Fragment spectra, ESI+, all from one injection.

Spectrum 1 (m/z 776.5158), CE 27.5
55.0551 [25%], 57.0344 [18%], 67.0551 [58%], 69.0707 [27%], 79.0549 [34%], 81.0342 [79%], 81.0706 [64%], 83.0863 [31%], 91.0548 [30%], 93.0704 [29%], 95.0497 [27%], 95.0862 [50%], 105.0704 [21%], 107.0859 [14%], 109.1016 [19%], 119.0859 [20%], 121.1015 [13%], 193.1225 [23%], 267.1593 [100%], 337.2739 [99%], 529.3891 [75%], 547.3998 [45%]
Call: By mass alone: 121.1015 C9H13+, 119.0859 C9H11+, 109.1016 C8H13+, 107.0859 C8H11+, 105.0704 C8H9+, 95.0862 C7H11+, 95.0497 C6H7O+, 93.0704 C7H9+, 91.0548 C7H7+, 83.0863 C6H11+, 81.0706 C6H9+, 81.0342 C5H5O+, 79.0549 C6H7+. No formula scored well. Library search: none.

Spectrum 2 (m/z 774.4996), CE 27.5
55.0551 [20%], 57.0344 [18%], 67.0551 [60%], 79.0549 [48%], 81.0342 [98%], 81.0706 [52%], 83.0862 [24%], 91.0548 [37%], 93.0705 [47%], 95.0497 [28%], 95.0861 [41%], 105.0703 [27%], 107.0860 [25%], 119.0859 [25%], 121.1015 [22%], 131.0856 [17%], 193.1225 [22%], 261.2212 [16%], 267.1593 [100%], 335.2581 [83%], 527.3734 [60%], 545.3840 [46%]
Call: By mass alone: 131.0856 C10H11+, 121.1015 C9H13+, 119.0859 C9H11+, 107.0860 C8H11+, 105.0703 C8H9+, 95.0861 C7H11+, 95.0497 C6H7O+, 93.0705 C7H9+, 91.0548 C7H7+, 83.0862 C6H11+, 81.0706 C6H9+, 81.0342 C5H5O+, 79.0549 C6H7+. No formula scored well. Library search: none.

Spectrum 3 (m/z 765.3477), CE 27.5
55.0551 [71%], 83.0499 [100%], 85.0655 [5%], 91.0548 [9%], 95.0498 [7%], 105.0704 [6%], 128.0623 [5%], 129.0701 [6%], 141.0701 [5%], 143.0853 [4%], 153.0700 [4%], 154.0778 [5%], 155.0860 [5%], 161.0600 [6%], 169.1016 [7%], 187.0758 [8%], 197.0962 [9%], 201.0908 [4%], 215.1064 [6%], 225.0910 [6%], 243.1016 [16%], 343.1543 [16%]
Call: By mass alone: 169.1016 C13H13+, 155.0860 C12H11+, 129.0701 C10H9+, 105.0704 C8H9+, 95.0498 C6H7O+, 91.0548 C7H7+, 83.0499 C5H7O+. No formula scored well. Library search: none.

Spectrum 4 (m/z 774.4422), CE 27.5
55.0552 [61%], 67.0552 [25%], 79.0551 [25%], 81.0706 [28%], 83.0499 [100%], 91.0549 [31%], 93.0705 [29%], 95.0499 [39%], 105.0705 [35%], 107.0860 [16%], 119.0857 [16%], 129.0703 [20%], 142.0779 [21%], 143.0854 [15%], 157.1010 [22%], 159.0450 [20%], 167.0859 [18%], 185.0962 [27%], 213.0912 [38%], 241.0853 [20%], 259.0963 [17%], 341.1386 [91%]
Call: Ion formula probably C42H64NO12+. Confidence 0.79.
Peaks:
  m/z 55.0552 C4H7+
  m/z 67.0552 C5H7+
  m/z 79.0551 C6H7+
  m/z 81.0706 C6H9+
  m/z 83.0499 C5H7O+
  m/z 91.0549 C7H7+
  m/z 93.0705 C7H9+
  m/z 95.0499 C6H7O+
  m/z 105.0705 C8H9+
  m/z 107.0860 C8H11+
  m/z 119.0857 C9H11+
  m/z 129.0703 C10H9+
  m/z 142.0779 C11H10+•
  m/z 143.0854 C11H11+
  m/z 157.1010 C12H13+
  m/z 159.0450 C10H7O2+
  m/z 167.0859 C13H11+
  m/z 185.0962 C13H13O+
  m/z 213.0912 C14H13O2+
  m/z 259.0963 C15H15O4+
  m/z 341.1386 C20H21O5+

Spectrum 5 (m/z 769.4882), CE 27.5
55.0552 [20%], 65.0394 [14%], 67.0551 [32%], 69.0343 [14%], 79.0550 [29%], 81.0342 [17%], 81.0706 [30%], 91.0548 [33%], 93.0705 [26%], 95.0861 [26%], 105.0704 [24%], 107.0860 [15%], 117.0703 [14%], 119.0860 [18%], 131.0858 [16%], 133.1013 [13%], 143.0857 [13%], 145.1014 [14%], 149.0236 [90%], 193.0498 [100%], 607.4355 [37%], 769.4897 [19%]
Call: Precursor loses C6H10O5 to 607.4355. By mass alone: 145.1014 C11H13+, 143.0857 C11H11+, 133.1013 C10H13+, 131.0858 C10H11+, 119.0860 C9H11+, 117.0703 C9H9+, 107.0860 C8H11+, 105.0704 C8H9+, 95.0861 C7H11+, 93.0705 C7H9+, 91.0548 C7H7+, 81.0706 C6H9+, 81.0342 C5H5O+. No formula scored well. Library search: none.

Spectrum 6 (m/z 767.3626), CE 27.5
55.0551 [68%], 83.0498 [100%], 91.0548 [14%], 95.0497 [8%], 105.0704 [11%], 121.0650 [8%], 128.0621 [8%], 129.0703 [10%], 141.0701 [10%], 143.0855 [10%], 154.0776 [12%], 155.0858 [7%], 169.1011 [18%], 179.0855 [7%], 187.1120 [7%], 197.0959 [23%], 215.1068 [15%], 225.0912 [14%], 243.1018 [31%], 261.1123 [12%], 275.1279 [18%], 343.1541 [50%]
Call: By mass alone: 155.0858 C12H11+, 143.0855 C11H11+, 141.0701 C11H9+, 129.0703 C10H9+, 121.0650 C8H9O+, 105.0704 C8H9+, 95.0497 C6H7O+, 91.0548 C7H7+, 83.0498 C5H7O+. No formula scored well. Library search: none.

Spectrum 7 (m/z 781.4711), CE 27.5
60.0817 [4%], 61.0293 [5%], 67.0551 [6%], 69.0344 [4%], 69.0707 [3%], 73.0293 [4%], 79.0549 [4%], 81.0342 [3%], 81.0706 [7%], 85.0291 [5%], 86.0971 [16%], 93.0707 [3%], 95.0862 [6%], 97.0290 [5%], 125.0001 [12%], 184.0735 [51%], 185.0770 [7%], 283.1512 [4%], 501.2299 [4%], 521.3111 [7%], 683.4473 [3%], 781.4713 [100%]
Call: By mass alone: 97.0290 C5H5O2+, 95.0862 C7H11+, 93.0707 C7H9+, 86.0971 C5H12N+, 85.0291 C4H5O2+, 81.0706 C6H9+, 81.0342 C5H5O+, 79.0549 C6H7+. No formula scored well. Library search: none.

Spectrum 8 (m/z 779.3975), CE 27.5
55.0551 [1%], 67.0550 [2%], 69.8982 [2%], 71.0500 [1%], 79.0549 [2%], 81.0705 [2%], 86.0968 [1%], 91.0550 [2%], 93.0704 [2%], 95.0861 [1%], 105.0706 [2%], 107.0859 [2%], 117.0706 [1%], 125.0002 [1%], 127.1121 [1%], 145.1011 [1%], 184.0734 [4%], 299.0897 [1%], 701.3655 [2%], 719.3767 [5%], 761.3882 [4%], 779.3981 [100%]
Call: Precursor loses H2O to 761.3882, C2H4O2 to 719.3767. By mass alone: 145.1011 C11H13+, 127.1121 C8H15O+, 117.0706 C9H9+, 107.0859 C8H11+, 105.0706 C8H9+, 95.0861 C7H11+, 93.0704 C7H9+, 86.0968 C5H12N+, 81.0705 C6H9+, 79.0549 C6H7+. No formula scored well. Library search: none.

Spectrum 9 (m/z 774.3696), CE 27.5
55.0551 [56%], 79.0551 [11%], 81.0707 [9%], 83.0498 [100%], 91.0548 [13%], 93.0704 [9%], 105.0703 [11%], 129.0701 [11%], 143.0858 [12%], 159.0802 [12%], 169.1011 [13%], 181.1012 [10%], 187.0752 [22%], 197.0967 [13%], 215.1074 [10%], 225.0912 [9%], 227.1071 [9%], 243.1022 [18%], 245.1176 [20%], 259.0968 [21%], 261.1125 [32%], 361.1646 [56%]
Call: By mass alone: 143.0858 C11H11+, 129.0701 C10H9+, 105.0703 C8H9+, 93.0704 C7H9+, 91.0548 C7H7+, 83.0498 C5H7O+. No formula scored well. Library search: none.

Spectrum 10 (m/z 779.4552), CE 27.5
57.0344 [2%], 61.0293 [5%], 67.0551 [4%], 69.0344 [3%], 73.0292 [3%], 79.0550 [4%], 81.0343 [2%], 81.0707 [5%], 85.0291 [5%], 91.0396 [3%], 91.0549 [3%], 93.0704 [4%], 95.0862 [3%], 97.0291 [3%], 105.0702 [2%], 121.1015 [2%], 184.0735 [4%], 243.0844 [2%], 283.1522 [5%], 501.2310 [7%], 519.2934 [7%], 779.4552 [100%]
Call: By mass alone: 121.1015 C9H13+, 105.0702 C8H9+, 97.0291 C5H5O2+, 95.0862 C7H11+, 93.0704 C7H9+, 91.0549 C7H7+, 91.0396 C3H7O3+, 85.0291 C4H5O2+. No formula scored well. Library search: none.

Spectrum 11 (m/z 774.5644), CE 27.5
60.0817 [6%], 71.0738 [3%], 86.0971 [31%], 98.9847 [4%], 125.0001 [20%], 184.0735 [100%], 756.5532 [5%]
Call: C42H81NO9P+; most likely C42H80NO9P as [M+H]+. No structure assigned. Confidence 0.88.
Peaks:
  m/z 60.0817 C3H10N+
  m/z 86.0971 C5H12N+
  m/z 98.9847 H4O4P+
  m/z 125.0001 C2H6O4P+
  m/z 184.0735 C5H15NO4P+

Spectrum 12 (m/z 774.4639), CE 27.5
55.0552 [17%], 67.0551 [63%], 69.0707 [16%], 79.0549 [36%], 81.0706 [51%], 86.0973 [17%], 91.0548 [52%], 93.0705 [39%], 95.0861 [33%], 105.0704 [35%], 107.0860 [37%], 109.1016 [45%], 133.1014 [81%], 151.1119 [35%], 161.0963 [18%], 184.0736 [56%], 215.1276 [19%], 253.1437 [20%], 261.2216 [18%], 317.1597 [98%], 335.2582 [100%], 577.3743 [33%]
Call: By mass alone: 161.0963 C11H13O+, 151.1119 C10H15O+, 133.1014 C10H13+, 109.1016 C8H13+, 107.0860 C8H11+, 105.0704 C8H9+, 95.0861 C7H11+, 93.0705 C7H9+, 91.0548 C7H7+, 81.0706 C6H9+, 79.0549 C6H7+. No formula scored well. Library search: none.

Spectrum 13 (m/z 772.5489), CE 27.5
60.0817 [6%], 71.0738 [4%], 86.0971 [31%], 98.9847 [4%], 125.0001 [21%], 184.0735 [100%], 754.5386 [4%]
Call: Probably PC 34:3;O, C42H78NO9P, as [M+H]+. Confidence 0.87.
Peaks:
  m/z 60.0817 C3H10N+
  m/z 86.0971 C5H12N+
  m/z 125.0001 C2H6O4P+
  m/z 184.0735 C5H15NO4P+

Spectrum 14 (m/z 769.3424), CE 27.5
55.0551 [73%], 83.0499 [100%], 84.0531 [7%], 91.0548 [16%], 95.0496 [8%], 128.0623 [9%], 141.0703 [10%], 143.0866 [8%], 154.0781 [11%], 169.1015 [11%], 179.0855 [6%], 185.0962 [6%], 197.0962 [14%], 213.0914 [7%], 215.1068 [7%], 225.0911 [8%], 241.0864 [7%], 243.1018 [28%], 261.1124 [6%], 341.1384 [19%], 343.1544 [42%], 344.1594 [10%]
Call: By mass alone: 169.1015 C13H13+, 141.0703 C11H9+, 95.0496 C6H7O+, 91.0548 C7H7+, 83.0499 C5H7O+. No formula scored well. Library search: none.

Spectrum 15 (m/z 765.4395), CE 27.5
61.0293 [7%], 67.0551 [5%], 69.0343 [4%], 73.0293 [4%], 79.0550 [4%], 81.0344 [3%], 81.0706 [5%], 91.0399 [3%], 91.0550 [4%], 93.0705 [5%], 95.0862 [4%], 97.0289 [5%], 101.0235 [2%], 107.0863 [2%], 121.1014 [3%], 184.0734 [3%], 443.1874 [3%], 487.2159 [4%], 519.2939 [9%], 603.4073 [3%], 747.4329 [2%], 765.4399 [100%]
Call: C39H66NaO13+; most likely C39H66O13 as [M+Na]+. No structure assigned. Confidence 0.81.
Peaks:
  m/z 61.0293 C2H5O2+
  m/z 67.0551 C5H7+
  m/z 69.0343 C4H5O+
  m/z 73.0293 C3H5O2+
  m/z 79.0550 C6H7+
  m/z 81.0344 C5H5O+
  m/z 81.0706 C6H9+
  m/z 91.0399 C3H7O3+
  m/z 91.0550 C7H7+
  m/z 93.0705 C7H9+
  m/z 95.0862 C7H11+
  m/z 97.0289 C5H5O2+
  m/z 101.0235 C4H5O3+
  m/z 107.0863 C8H11+
  m/z 121.1014 C9H13+
  m/z 184.0734 C9H12O4+•
  m/z 487.2159 C21H36NaO11+
  m/z 519.2939 C27H44NaO8+
  m/z 747.4329 C39H64NaO12+ (H2O lost)
  m/z 765.4399 C39H66NaO13+ (precursor)

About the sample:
Study organism: Helianthus annuus
Instrument: Q Exactive
Study: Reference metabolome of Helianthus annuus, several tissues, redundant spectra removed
